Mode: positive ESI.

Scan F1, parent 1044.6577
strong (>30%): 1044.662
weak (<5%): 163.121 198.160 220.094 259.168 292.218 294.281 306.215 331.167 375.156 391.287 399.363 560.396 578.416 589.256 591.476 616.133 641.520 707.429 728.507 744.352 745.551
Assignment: Tentatively Surfactin B, CC(C)CCCCCCCCC1CC(=O)NC(CCC(=O)O)C(=O)NC(CC(C)C)C(=O)NC(CC(C)C)C(=O)NC(C(C)C)C(=O)NC(CC(=O)O)C(=O)NC(CC(C)C)C(=O)NC(CC(C)C)C(=O)O1 or a related isomer (C52H91N7O13, [M+Na]+). This scan alone may not settle the call. Elutes at 460 s.
Chance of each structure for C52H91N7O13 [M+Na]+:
  Surfactin B, CC(C)CCCCCCCCC1CC(=O)NC(CCC(=O)O)C(=O)NC(CC(C)C)C(=O)NC(CC(C)C)C(=O)NC(C(C)C)C(=O)NC(CC(=O)O)C(=O)NC(CC(C)C)C(=O)NC(CC(C)C)C(=O)O1, p=0.55
  Surfactin, CCCCCCCCCCCC1CC(=O)NC(CCC(=O)O)C(=O)NC(CC(C)C)C(=O)NC(CC(C)C)C(=O)NC(C(C)C)C(=O)NC(CC(=O)O)C(=O)NC(CC(C)C)C(=O)NC(CC(C)C)C(=O)O1, p=0.21
  something else, p=0.24
Peak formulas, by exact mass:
  294.281 C19H36NO+
  1044.662 C52H91N7NaO13+ (precursor)

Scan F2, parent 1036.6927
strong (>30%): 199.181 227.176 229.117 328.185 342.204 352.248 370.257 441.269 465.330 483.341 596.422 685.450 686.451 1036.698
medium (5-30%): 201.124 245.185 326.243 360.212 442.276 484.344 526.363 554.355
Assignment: Likely formula C53H93N7O13 ([M+H]+, ion C53H94N7O13+). Elutes at 470 s.
Chance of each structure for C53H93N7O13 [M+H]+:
  Surfactin C, CC(C)CCCCCCCCCC1CC(O)=NC(CCC(=O)O)C(O)=NC(CC(C)C)C(O)=NC(CC(C)C)C(O)=NC(C(C)C)C(O)=NC(CC(=O)O)C(O)=NC(CC(C)C)C(O)=NC(CC(C)C)C(=O)O1, p=0.11
  CCCCCCCCCCCCC1CC(=O)NC(CCC(=O)O)C(=O)NC(CC(C)C)C(=O)NC(CC(C)C)C(=O)NC(C(C)C)C(=O)NC(CC(=O)O)C(=O)NC(CC(C)C)C(=O)NC(CC(C)C)C(=O)O1, p=0.11
  CCC(C)CCCCCCCCC1CC(O)=NC(CCC(=O)O)C(O)=NC(CC(C)C)C(O)=NC(CC(C)C)C(O)=NC(C(C)C)C(O)=NC(CC(=O)O)C(O)=NC(CC(C)C)C(O)=NC(CC(C)C)C(=O)O1, p=0.06
  CC(C)CCCCCCCCCCC1OC(=O)C(CC(C)C)NC(=O)C(CC(C)C)NC(=O)C(CC(=O)O)NC(=O)C(C(C)C)NC(=O)C(CC(C)C)NC(=O)C(CC(C)C)NC(=O)C(CCC(=O)O)NC1=O, p=0.04
  something else, p=0.68
Peak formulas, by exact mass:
  199.181 C11H23N2O+
  201.124 C9H17N2O3+
  227.176 C12H23N2O2+
  1036.698 C53H94N7O13+ (precursor)

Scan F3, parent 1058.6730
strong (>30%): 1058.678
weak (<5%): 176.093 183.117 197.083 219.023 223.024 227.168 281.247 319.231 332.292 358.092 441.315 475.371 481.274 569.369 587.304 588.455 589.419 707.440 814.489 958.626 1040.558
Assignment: Best ion formula, uncertain: C53H93N7NaO13+. Elutes at 470 s.
Peak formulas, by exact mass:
  183.117 C14H15+
  1058.678 C53H93N7NaO13+ (precursor)

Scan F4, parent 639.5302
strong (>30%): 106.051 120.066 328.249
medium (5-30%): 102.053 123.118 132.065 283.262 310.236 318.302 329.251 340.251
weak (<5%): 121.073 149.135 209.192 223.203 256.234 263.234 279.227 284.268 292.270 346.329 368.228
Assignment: Low-mass fragments fit 132.065 C5H10NO3+, 123.118 C9H15+, 120.066 C4H10NO3+. Elutes at 482 s.

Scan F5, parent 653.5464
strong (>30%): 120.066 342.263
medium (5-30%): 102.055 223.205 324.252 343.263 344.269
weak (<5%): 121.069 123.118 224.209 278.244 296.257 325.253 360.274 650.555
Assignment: Low-mass fragments fit 120.066 C4H10NO3+, 102.055 C4H8NO2+. Ranked ion formulas (unconfirmed): C38H73N2O6+, score 0.14. Elutes at 490 s.

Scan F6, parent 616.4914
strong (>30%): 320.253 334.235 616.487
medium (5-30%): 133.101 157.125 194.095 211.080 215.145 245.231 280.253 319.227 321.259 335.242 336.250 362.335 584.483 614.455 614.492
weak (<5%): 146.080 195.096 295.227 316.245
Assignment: Low-mass fragments fit 146.080 C6H12NO3+. Elutes at 496 s.

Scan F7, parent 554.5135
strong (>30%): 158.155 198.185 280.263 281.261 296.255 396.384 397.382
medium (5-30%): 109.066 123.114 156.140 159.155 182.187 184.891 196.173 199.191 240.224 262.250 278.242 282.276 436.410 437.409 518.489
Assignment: Ranked ion formulas (unconfirmed): C34H68NO4+, score 0.64. Under C34H68NO4+: assigned ions: 396.384 C25H50NO2+, 280.263 C18H34NO+, 198.185 C12H24NO+, 158.155 C9H20NO+, 156.140 C9H18NO+, 109.066 C7H9O+. Elutes at 499 s.

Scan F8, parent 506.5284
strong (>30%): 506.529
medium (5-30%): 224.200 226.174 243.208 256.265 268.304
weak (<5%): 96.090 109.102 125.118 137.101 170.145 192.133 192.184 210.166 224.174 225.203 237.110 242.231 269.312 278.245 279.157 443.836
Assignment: Likely formula C34H67NO ([M+H]+, ion C34H68NO+). Elutes at 500 s.

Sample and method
Sample origin: Bacillus subtilis
Mass spectrometer: maXis
Sample metadata: strain: EA-CB0015; run type: standard
Data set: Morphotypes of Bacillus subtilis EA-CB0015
